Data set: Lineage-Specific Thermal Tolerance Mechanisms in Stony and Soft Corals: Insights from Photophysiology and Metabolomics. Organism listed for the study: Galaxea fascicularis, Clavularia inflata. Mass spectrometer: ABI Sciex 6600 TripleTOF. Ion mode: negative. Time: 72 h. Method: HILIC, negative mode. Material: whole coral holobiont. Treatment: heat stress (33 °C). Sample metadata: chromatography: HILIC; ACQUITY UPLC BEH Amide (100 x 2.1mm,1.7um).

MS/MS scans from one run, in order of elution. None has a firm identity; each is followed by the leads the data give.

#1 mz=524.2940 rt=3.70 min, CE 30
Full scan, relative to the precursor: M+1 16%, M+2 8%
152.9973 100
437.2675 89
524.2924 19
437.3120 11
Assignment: A weak lead: LPS 18:0, C24H48NO9P, [M-H]-. A better scan would help confirm this.

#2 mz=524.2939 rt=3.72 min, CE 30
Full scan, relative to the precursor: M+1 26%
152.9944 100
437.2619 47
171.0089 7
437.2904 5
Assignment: Probably LPS 18:0, C24H48NO9P, as [M-H]-.

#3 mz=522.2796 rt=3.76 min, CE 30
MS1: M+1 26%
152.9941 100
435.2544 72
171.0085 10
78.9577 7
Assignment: The ion is C24H45NO9P-. Much of the strong signal is not assigned to this ion.

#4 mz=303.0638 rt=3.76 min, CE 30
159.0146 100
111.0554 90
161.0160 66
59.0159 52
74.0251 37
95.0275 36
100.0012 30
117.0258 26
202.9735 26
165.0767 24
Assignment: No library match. No confident formula. Small ions: 111.0554 C5H7N2O-, 74.0251 C2H4NO2-. The spectrum may be mixed.

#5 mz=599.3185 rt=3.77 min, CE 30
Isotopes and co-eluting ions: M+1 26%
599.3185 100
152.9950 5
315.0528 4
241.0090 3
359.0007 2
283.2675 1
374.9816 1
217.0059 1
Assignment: Best ion formula, uncertain: C27H52O12P-. A better scan would help confirm this.

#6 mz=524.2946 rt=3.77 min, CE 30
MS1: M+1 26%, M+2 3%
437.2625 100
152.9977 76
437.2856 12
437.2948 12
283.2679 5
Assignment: Probably LPS 18:0, C24H48NO9P, as [M-H]-.

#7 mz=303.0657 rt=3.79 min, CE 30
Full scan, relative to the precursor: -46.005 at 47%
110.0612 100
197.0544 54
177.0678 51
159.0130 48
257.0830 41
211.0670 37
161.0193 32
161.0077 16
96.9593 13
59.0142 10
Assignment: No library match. No confident formula. Small ions: 110.0612 C6H8NO-, 59.0142 C2H3O2-.

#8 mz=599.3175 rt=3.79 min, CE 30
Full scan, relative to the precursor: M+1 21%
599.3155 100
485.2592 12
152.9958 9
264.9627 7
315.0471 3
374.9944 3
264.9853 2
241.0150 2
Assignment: Best ion formula, uncertain: C27H52O12P-.

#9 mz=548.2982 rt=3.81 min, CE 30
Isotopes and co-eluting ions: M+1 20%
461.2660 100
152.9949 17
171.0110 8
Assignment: Likely formula C26H48NO9P ([M-H]-, ion C26H47NO9P-). Class: Glycerophospholipids.

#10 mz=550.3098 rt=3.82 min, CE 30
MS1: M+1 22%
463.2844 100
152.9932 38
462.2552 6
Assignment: The ion is C26H49NO9P-. A better scan would help confirm this.

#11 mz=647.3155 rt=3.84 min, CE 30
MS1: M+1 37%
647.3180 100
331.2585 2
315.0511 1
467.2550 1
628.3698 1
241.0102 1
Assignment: The ion is C31H52O12P-. A better scan would help confirm this.

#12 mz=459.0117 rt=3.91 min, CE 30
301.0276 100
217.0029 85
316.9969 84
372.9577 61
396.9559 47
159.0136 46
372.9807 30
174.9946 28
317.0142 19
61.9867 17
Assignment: Reads as inorganic or metal-containing ion. A better scan would help confirm this.

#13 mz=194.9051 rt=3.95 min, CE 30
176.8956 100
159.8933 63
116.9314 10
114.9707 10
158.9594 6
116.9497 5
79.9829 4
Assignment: Reads as inorganic or metal-containing ion.

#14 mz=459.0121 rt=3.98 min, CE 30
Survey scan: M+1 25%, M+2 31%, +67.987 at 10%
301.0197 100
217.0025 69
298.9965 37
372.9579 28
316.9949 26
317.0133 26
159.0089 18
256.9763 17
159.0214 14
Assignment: Reads as inorganic or metal-containing ion. A better scan would help confirm this.

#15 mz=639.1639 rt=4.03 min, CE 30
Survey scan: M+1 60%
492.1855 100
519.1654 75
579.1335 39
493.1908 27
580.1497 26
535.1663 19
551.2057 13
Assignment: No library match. Formula candidates: C38H25F2N4O2S- (score 0.08, explains 100%).

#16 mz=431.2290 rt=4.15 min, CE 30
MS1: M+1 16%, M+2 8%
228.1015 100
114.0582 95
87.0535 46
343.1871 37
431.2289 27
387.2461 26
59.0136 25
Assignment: The ion is C22H31N4O5-. A better scan would help confirm this.

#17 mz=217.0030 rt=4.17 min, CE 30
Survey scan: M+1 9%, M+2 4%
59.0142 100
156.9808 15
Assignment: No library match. Formula candidates: C4H11O6P2- (score 0.39, explains 56%). Small ions: 59.0142 C2H3O2-.

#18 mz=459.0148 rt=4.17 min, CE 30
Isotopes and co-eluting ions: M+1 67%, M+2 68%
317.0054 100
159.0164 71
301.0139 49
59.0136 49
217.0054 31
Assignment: Reads as inorganic or metal-containing ion. A better scan would help confirm this.

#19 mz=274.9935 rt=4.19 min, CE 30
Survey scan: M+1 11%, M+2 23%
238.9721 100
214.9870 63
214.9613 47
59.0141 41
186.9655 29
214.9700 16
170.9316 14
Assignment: Reads as inorganic or metal-containing ion. A better scan would help confirm this.

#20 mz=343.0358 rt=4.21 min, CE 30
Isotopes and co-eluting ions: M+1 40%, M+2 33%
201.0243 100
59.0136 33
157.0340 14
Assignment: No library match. No confident formula. Small ions: 59.0136 C2H3O2-.

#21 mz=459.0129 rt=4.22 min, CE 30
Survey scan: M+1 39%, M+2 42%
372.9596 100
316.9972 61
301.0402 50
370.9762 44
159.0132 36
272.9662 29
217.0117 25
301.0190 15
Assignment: Reads as inorganic or metal-containing ion. A better scan would help confirm this.

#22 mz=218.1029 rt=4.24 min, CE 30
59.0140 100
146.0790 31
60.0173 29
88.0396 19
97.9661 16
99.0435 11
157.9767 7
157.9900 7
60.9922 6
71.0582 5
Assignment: The ion is C9H16NO5-. A better scan would help confirm this. The spectrum may be mixed.

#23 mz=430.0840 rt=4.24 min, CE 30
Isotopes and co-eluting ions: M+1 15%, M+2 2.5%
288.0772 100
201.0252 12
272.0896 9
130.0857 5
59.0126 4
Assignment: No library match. No confident formula.

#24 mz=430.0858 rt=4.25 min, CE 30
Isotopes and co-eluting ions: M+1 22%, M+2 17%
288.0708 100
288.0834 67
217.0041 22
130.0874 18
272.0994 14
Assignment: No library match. Formula candidates: C12H21N3O12P- (score 0.16, explains 91%). Small ions: 130.0874 C6H12NO2-.

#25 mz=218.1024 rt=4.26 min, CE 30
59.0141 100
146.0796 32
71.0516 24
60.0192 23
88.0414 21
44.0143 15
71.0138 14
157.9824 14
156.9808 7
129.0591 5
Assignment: The ion is C9H16NO5-. A better scan would help confirm this. The spectrum may be mixed.

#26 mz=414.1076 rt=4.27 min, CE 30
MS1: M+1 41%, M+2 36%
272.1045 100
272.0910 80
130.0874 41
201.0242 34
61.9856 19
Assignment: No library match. Formula candidates: C20H20ClF3NO3- (score 0.33, explains 88%). Small ions: 130.0874 C6H12NO2-.

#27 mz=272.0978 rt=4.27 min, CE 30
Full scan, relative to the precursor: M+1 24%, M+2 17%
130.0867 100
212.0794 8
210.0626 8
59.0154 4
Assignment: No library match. No confident formula.

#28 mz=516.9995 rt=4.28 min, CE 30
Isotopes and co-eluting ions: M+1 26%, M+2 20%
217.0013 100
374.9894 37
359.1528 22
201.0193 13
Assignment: Reads as metal adduct ion.

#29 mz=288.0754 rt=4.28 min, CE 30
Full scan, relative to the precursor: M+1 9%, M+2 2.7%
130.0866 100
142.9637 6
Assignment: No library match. Formula candidates: C8H18NO8S- (score 0.53, explains 67%).

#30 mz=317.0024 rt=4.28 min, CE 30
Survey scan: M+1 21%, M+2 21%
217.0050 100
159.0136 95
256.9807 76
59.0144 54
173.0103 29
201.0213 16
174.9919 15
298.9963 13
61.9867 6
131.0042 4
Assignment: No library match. Formula candidates: C9H9N4O5S2- (score 0.11, explains 90%). Mass differences fit C2H4O2 to 256.9807. Small ions: 59.0144 C2H3O2-.
